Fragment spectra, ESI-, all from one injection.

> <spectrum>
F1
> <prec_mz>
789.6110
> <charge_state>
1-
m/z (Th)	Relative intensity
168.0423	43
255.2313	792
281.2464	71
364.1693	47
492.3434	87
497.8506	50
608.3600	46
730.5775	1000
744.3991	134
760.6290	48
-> Probably SM 37:1;O2, C42H85N2O6P, as [M+HCOO]-. A better scan would help confirm this. Estimated probability 0.81. It comes off at 7.9 min. Collision energy 35.
Assigned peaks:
  168.0423: C4H11NO4P-
  255.2313: C16H31O2-
  281.2464: C18H33O2-
  492.3434: C25H51NO6P-
  730.5775: C41H81NO7P- (loss of C2H5NO)

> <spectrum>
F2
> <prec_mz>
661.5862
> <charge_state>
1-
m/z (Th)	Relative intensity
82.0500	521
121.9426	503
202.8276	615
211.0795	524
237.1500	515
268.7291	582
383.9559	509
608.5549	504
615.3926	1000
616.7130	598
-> Likely inorganic or metal-containing ion. A better scan would help confirm this. Estimated probability 0.78. It comes off at 8.0 min. Collision energy 35.

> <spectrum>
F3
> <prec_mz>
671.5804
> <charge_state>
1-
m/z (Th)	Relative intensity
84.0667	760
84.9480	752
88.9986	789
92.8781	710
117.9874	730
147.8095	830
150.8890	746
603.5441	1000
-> Likely inorganic or metal-containing ion. Estimated probability 0.65. It comes off at 8.0 min. Collision energy 35.

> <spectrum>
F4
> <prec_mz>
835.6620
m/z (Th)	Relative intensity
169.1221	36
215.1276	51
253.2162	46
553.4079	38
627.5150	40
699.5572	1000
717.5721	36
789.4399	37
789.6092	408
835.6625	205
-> Ion formula probably C50H91O9-. A better scan would help confirm this. Some main peaks are unassigned, so the spectrum may be mixed. The spectrum may be mixed. It comes off at 8.1 min. Collision energy 35.

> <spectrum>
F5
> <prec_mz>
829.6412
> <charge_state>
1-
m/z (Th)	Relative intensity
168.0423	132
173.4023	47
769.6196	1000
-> Lipid SM 40:2;O2 (C45H89N2O6P, [M+HCOO]-); chains and positions are not fixed. Estimated probability 0.91. It comes off at 8.2 min. Collision energy 35.
Assigned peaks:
  168.0423: C4H11NO4P-
  769.6196: C44H86N2O6P- (loss of C2H4O2)

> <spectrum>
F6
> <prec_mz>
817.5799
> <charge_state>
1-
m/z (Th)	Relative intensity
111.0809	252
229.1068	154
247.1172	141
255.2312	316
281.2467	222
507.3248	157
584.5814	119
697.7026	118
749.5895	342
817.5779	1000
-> Ion C46H82NaO10-, likely [M-H+HCOONa]- of C45H82O8; structure open. This ion alone may not settle the call. Estimated probability 0.73. It comes off at 8.2 min. Collision energy 35.
Assigned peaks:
  111.0809: C7H11O-
  255.2312: C16H31O2-
  507.3248: C27H48NaO7-
  817.5779: precursor

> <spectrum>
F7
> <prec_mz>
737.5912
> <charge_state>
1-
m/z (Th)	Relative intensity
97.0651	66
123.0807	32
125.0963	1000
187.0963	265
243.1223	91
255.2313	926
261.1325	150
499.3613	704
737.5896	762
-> Ion formula probably C44H81O8-. It comes off at 8.2 min. Collision energy 35.
Assigned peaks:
  97.0651: C6H9O-
  125.0963: C8H13O-
  187.0963: C9H15O4-
  243.1223: C12H19O5-
  255.2313: C16H31O2-
  261.1325: C12H21O6-
  499.3613: C28H51O7-
  737.5896: precursor

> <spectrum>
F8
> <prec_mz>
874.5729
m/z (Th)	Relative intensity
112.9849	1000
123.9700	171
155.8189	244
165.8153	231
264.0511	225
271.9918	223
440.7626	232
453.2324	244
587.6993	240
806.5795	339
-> Ion formula probably C44H86NNaO12P-. This ion alone may not settle the call. It comes off at 8.2 min. Collision energy 35.

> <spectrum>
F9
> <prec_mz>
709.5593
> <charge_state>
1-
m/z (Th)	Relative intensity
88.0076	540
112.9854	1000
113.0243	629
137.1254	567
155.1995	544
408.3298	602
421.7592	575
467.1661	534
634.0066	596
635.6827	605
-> Ion formula probably C42H77O8-. This ion alone may not settle the call. Some main peaks are unassigned, so the spectrum may be mixed. It comes off at 8.3 min. Collision energy 35.

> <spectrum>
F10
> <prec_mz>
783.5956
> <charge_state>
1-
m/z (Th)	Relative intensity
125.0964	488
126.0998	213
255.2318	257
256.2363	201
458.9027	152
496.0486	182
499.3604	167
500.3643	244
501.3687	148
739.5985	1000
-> Composition C45H83O10-; not identified further. This ion alone may not settle the call. It comes off at 8.3 min. Collision energy 35.

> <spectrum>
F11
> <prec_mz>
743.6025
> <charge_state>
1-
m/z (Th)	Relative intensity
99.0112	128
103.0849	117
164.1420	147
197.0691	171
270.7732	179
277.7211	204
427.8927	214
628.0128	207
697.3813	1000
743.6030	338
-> Ion formula probably C42H84N2O6P-. This ion alone may not settle the call. Some main peaks are unassigned, so the spectrum may be mixed. It comes off at 8.3 min. Collision energy 35.

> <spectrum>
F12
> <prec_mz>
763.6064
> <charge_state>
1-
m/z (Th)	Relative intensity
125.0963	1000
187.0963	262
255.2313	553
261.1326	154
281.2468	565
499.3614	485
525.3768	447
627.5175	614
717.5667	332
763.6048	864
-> Ion formula probably C46H83O8-. It comes off at 8.3 min. Collision energy 35.
Assigned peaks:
  125.0963: C8H13O-
  187.0963: C9H15O4-
  255.2313: C16H31O2-
  261.1326: C12H21O6-
  281.2468: C18H33O2-
  499.3614: C28H51O7-
  525.3768: C30H53O7-
  627.5175: C37H71O7-
  717.5667: C44H77O7- (loss of C2H6O)
  763.6048: precursor

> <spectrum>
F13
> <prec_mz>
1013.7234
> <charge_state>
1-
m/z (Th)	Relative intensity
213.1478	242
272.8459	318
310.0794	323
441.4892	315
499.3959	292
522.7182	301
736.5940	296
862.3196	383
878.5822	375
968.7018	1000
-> Losses from the precursor: CH3NO to 968.7018. Formula: undetermined. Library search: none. It comes off at 8.3 min. Collision energy 35.

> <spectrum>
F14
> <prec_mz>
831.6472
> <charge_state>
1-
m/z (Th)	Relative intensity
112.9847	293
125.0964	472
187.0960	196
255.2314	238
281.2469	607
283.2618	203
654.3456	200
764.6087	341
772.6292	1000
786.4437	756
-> Ion formula probably C46H90N2O8P-. What was isolated is the M+2 isotope of that ion. Estimated probability 0.77. The spectrum may be mixed. It comes off at 8.4 min. Collision energy 35.

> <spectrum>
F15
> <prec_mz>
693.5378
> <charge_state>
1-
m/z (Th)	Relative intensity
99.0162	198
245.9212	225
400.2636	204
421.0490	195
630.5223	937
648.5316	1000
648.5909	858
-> Likely inorganic or metal-containing ion. Estimated probability 0.80. It comes off at 8.4 min. Collision energy 35.

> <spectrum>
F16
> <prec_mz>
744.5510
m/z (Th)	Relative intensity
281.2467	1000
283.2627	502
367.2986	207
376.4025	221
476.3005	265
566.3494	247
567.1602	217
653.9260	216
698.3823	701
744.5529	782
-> Ion C41H79NO8P-, likely [M-H]- of C41H80NO8P; structure open. The spectrum may be mixed. It comes off at 8.4 min. Collision energy 35.

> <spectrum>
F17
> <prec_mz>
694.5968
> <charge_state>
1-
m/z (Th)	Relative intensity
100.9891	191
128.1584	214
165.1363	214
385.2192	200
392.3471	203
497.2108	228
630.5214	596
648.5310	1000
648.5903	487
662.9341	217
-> Ion formula probably C42H80NO6-. Estimated probability 0.59. It comes off at 8.5 min. Collision energy 35.
Assigned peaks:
  100.9891: C3HO4-
  648.5903: C41H78NO4- (loss of CH2O2)

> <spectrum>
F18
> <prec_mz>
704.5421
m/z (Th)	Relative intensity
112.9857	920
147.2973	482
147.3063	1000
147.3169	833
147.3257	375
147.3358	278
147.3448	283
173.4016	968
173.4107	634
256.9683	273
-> Ion formula probably C40H75NNaO7-. This ion alone may not settle the call. Some main peaks are unassigned, so the spectrum may be mixed. It comes off at 8.6 min. Collision energy 35.

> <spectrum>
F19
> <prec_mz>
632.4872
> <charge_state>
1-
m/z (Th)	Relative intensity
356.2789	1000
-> Candidate ion formulas, none certain: C38H66NO6- (62% of fragment height). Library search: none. It comes off at 8.7 min. Collision energy 35.

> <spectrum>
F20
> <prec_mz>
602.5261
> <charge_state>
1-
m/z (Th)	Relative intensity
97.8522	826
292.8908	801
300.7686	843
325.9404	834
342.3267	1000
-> Likely inorganic or metal-containing ion. Estimated probability 0.65. It comes off at 8.8 min. Collision energy 35.

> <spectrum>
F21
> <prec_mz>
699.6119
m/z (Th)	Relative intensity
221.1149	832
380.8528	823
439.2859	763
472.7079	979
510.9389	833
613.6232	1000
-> Likely inorganic or metal-containing ion. Estimated probability 0.65. The spectrum may be mixed. It comes off at 8.8 min. Collision energy 35.

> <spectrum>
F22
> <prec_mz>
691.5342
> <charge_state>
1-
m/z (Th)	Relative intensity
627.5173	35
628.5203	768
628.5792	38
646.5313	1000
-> Candidate ion formulas, none certain: C37H76N2O7P- (85% of fragment height). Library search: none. It comes off at 8.9 min. Collision energy 35.

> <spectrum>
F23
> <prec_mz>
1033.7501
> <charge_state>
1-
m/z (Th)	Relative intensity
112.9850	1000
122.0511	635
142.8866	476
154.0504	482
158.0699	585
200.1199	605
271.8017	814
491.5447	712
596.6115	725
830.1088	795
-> Ion formula probably C60H105O13-. This ion alone may not settle the call. Some main peaks are unassigned, so the spectrum may be mixed. It comes off at 8.9 min. Collision energy 35.

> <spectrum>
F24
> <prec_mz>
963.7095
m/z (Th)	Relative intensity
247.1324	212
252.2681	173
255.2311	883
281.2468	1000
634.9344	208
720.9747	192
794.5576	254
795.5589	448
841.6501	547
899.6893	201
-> Losses from the precursor: CH2O2 + H2O to 899.6893. Formula: undetermined. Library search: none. It comes off at 9.2 min. Collision energy 35.

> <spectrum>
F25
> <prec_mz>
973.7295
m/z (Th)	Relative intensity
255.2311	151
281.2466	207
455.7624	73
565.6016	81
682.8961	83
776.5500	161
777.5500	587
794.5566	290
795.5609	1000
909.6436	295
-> Ion formula probably C58H101O11-. It comes off at 9.2 min. Collision energy 35.
Assigned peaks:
  255.2311: C16H31O2-
  281.2466: C18H33O2-
  777.5500: C45H77O10-
  795.5609: C45H79O11-

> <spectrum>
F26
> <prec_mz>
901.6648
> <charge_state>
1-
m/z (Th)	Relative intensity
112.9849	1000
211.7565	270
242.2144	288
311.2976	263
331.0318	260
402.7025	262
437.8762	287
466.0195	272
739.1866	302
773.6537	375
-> Ion formula probably C47H95N2NaO10P-. This ion alone may not settle the call. It comes off at 9.2 min. Collision energy 35.

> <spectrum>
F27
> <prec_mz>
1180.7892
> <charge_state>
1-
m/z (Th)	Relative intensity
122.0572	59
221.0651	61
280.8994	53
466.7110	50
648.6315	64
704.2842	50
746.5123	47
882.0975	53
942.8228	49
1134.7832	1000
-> Ion formula probably C61H114NO20-. A better scan would help confirm this. Estimated probability 0.71. It comes off at 9.3 min. Collision energy 35.
Assigned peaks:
  221.0651: C8H13O7-
  1134.7832: C60H112NO18- (loss of CH2O2)

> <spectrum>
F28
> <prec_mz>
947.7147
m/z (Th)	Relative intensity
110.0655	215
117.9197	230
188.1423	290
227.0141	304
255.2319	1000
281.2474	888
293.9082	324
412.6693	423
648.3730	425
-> Ion C56H99O11-, likely [M+HCOO]- of C55H98O9; structure open. A better scan would help confirm this. Estimated probability 0.83. It comes off at 9.4 min. Collision energy 35.
Assigned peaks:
  255.2319: C16H31O2-
  281.2474: C18H33O2-

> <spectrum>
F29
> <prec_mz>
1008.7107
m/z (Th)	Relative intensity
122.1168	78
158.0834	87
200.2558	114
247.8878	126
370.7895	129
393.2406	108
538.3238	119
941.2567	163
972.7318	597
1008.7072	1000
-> Losses from the precursor: HCl to 972.7318. Formula: undetermined. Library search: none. The spectrum may be mixed. It comes off at 9.5 min. Collision energy 35.

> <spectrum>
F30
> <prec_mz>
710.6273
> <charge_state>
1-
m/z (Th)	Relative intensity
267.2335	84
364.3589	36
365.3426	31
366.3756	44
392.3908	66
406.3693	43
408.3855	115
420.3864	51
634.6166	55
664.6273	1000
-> A weak lead: Cer 42:1;O3, C42H83NO4, [M+HCOO]-. Estimated probability 0.55. It comes off at 9.5 min. Collision energy 35.
Assigned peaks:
  267.2335: C17H31O2-
  366.3756: C24H48NO-
  392.3908: C26H50NO-
  406.3693: C26H48NO2-
  408.3855: C26H50NO2-
  420.3864: C27H50NO2-
  634.6166: C41H80NO3- (loss of C2H4O3)
  664.6273: C42H82NO4- (loss of CH2O2)

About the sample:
Instrument: Obitrap ID-X Tribrid
Study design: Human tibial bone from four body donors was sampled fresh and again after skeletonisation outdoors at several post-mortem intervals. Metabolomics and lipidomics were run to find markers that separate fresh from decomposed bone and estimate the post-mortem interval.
Run details: method: HILIC, negative ESI, metabolomics; run type: pooled QC; material: Bone
Project: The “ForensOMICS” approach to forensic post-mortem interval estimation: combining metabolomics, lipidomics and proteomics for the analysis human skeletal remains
